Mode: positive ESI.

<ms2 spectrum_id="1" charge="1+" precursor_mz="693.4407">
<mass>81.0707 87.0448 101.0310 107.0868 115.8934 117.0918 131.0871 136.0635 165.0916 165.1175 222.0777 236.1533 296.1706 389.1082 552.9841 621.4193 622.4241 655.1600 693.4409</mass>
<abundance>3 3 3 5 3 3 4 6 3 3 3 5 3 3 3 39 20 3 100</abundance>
<assignment>"C6H9+" "C4H7O2+" "" "" "" "C6H13O2+" "" "" "C10H13O2+" "" "" "" "" "" "" "" "" "" "C33H66NaO13+ precursor"</assignment>
</ms2>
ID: Ion C33H66NaO13+, likely [M+Na]+ of C33H66O13; structure open. Another ion of the same compound would help confirm this. RT = 4.8 min

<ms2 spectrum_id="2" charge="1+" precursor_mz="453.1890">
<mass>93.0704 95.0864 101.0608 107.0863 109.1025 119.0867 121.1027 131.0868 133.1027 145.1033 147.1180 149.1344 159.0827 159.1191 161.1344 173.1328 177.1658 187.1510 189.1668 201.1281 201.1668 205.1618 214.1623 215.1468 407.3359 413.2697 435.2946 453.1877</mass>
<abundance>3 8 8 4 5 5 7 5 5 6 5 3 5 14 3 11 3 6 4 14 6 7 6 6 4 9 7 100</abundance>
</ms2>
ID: Ion formula probably C24H30NaO7+. Another ion of the same compound would help confirm this. RT = 4.8 min

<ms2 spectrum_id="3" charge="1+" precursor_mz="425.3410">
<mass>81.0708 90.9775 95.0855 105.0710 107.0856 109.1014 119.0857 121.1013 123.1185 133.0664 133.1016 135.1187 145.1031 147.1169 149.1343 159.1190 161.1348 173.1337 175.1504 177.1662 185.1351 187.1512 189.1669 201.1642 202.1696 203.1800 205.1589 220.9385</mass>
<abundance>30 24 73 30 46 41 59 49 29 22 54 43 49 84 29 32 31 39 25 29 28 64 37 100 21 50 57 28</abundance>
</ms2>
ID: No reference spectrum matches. Formula candidates: C29H45O2+ (56% of fragment height). Low-mass fragments fit 147.1169 C11H15+, 133.1016 C10H13+, 121.1013 C9H13+, 119.0857 C9H11+, 109.1014 C8H13+, 107.0856 C8H11+, 95.0855 C7H11+. RT = 4.8 min

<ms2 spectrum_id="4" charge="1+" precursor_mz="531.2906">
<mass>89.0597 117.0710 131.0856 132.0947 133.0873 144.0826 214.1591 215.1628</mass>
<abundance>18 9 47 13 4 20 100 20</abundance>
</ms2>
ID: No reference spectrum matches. No confident formula. Low-mass fragments fit 131.0856 C10H11+, 89.0597 C4H9O2+. RT = 4.7 min

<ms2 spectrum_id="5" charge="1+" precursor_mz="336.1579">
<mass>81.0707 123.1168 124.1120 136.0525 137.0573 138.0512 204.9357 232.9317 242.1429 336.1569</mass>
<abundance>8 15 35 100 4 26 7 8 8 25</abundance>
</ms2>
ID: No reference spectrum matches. No confident formula. Low-mass fragments fit 124.1120 C8H14N+, 123.1168 C9H15+. RT = 4.7 min

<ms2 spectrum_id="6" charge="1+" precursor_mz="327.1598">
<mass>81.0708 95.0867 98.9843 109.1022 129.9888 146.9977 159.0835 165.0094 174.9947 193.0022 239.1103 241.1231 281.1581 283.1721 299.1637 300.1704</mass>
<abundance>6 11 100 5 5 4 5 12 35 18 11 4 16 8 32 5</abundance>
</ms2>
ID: Ion formula C20H23O4+; adduct and structure open. This scan alone may not settle the call. Some main peaks are unassigned, so the spectrum may be mixed. RT = 4.7 min

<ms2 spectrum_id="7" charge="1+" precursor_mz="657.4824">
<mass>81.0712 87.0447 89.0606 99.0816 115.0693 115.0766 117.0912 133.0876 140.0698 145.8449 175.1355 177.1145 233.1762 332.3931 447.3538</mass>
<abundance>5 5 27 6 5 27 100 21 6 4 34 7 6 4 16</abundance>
<assignment>"" "C4H7O2+" "C4H9O2+" "" "" "" "C6H13O2+" "" "" "" "" "" "" "" ""</assignment>
</ms2>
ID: [M+H]+ of C33H68O12; best candidate, uncertain: PPG (11), CC(O)COC(C)COC(C)COC(C)COC(C)COC(C)COC(C)COC(C)COC(C)COC(C)COC(C)CO. This scan alone may not settle the call. RT = 4.8 min.
Candidates for C33H68O12 [M+H]+, with the chance of each: 61% PPG (11), CC(O)COC(C)COC(C)COC(C)COC(C)COC(C)COC(C)COC(C)COC(C)COC(C)COC(C)CO | 39% none of these

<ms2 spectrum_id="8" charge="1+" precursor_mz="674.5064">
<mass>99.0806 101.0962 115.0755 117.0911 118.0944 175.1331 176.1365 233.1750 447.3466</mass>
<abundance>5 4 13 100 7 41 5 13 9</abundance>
<assignment>"C6H11O+" "C6H13O+" "C6H11O2+" "C6H13O2+" "" "C9H19O3+" "" "C12H25O4+" ""</assignment>
</ms2>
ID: [M+NH4]+ of C33H68O12, probably PPG (11), CC(O)COC(C)COC(C)COC(C)COC(C)COC(C)COC(C)COC(C)COC(C)COC(C)COC(C)CO. RT = 4.7 min.
Candidates for C33H68O12 [M+NH4]+, with the chance of each: 70% PPG (11), CC(O)COC(C)COC(C)COC(C)COC(C)COC(C)COC(C)COC(C)COC(C)COC(C)COC(C)CO | 30% none of these

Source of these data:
Species: Zea mays
Acquired on: Q-Exactive
Preparation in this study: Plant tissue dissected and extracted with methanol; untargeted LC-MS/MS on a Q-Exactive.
Extract: methanol
Material: corn plant tissue
Treatment: untreated control
Project: Corn-Bacillus Interaction V
MassIVE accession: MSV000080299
